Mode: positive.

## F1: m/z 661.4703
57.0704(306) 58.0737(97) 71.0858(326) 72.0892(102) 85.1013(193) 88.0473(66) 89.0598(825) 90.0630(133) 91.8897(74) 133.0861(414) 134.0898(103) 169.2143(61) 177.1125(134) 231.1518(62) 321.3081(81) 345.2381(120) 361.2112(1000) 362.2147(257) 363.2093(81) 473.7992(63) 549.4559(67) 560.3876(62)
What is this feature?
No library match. No confident formula. Fragments with one fitting formula: 133.0861 C6H13O3+, 89.0598 C4H9O2+, 85.1013 C6H13+, 71.0858 C5H11+, 57.0704 C4H9+. Commonly read as 133.0861 (polyethylene glycol unit), 89.0598 (polyethylene glycol unit), though other structures fit. Eluted at 359 s.

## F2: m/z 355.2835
57.0703(128)[C4H9+] 67.0545(224)[C5H7+] 69.0702(240)[C5H9+] 81.0700(277)[C6H9+] 82.9450(126) 83.0856(301)[C6H11+] 90.9766(193) 91.8882(124) 93.0698(101)[C7H9+] 95.0491(1000)[C6H7O+] 95.0855(242)[C7H11+] 97.1012(201)[C7H13+] 107.0854(132)[C8H11+] 109.1013(237)[C8H13+] 111.1169(135)[C8H15+] 113.0597(734)[C6H9O2+] 121.1011(176)[C9H13+] 147.1169(96)[C11H15+] 277.2521(567)[C19H33O+ (loss of C2H6O3)] 278.2560(188) 295.2630(208)[C19H35O2+ (loss of C2H4O2)] 355.2830(96)[C21H39O4+ (precursor)]
Which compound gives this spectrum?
Ion C21H39O4+, likely [M+H]+ of C21H38O4; structure open. (p = 0.84). Eluted at 409 s.
Structure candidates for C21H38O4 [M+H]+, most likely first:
- Persenone B, CCCCCCCCCCCCCC=CC(=O)CC(O)COC(C)=O (0.21)
- other (0.79)

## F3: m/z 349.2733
57.0703(709)[C4H9+] 69.0702(93)[C5H9+] 71.0858(649)[C5H11+] 81.0700(56)[C6H9+] 83.0856(43)[C6H11+] 85.1012(401)[C6H13+] 89.0597(496) 95.0855(53)[C7H11+] 99.1168(44)[C7H15+] 107.0855(42)[C8H11+] 111.1168(35)[C8H15+] 121.1014(41)[C9H13+] 123.0805(327)[C8H11O+] 133.0861(167) 151.0965(713) 179.1431(436)[C12H19O+] 180.1464(67) 293.2109(144)[C18H29O3+ (loss of C4H8)] 294.2144(38) 331.2630(44)[C22H35O2+ (loss of H2O)] 333.2998(192) 349.2735(1000)[C22H37O3+ (precursor)]
Best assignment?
Ion formula probably C22H37O3+. (p = 0.77). Eluted at 358 s.

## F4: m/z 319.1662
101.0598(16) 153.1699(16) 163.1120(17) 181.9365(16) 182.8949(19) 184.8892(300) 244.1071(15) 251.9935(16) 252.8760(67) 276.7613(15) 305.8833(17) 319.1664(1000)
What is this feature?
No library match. No confident formula. Fragments with one fitting formula: 163.1120 C11H15O+, 101.0598 C5H9O2+. Eluted at 493 s.

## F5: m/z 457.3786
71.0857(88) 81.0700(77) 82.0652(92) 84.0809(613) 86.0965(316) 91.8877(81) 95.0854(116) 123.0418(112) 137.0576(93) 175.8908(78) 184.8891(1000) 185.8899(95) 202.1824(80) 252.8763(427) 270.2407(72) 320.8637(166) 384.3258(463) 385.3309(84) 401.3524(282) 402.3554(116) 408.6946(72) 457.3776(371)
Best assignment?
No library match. No confident formula. Fragments with one fitting formula: 95.0854 C7H11+, 86.0965 C5H12N+, 84.0809 C5H10N+, 82.0652 C5H8N+, 81.0700 C6H9+, 71.0857 C5H11+. Commonly read as 86.0965 (leucine or isoleucine immonium), 84.0809 (lysine or pipecolate immonium), though other structures fit. Eluted at 412 s.

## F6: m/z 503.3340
55.9256(41) 57.0703(30)[C4H9+] 81.0700(29)[C6H9+] 89.0597(39) 93.0698(31)[C7H9+] 95.0855(44)[C7H11+] 97.0648(27)[C6H9O+] 107.0852(24)[C8H11+] 109.0645(23)[C7H9O+] 111.0803(31)[C7H11O+] 117.0049(23) 121.1014(30)[C9H13+] 123.0806(24)[C8H11O+] 133.0861(28) 133.1014(33)[C10H13+] 196.0090(27) 212.7970(22) 220.0844(25) 234.9082(26) 462.2967(27)[C25H43NaO6+•] 485.3226(51)[C28H46NaO5+ (loss of H2O)] 503.3340(1000)[C28H48NaO6+ (precursor)]
Annotation?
Ion formula probably C28H48NaO6+. (p = 0.57). Eluted at 345 s.

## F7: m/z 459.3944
55.0548(89)[C4H7+] 59.0496(320)[C3H7O+] 69.0702(150)[C5H9+] 73.0286(93)[C3H5O2+] 81.0699(170)[C6H9+] 84.0809(1000)[C5H10N+] 86.0965(412)[C5H12N+] 93.0698(98)[C7H9+] 95.0854(200)[C7H11+] 97.1010(132)[C7H13+] 109.1014(120)[C8H13+] 119.0856(582)[C9H11+] 135.0807(132)[C9H11O+] 164.0835(122)[C10H12O2+•] 165.0912(529)[C10H13O2+] 184.8895(115) 368.3300(107)[C26H42N+ (loss of C3H9NO2)] 386.3408(346)[C26H44NO+ (loss of C3H7NO)] 387.3447(96) 403.3676(208)[C26H47N2O+ (loss of C3H4O)] 414.3493(115)[C28H46O2+•] 459.3939(754)[C29H51N2O2+ (precursor)]
Which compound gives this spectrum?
Ion formula probably C29H51N2O2+. This scan alone may not settle the call. (p = 0.79). Eluted at 424 s.

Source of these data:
Source: Homo sapiens
Mass spectrometer: Q Exactive
This injection: method: positive mode, Q Exactive; clinical group: schizophrenia; material: stool
Project: Schizophrenia and aging study
Tags: Metabolomics, Stool, LC/MS
Accession: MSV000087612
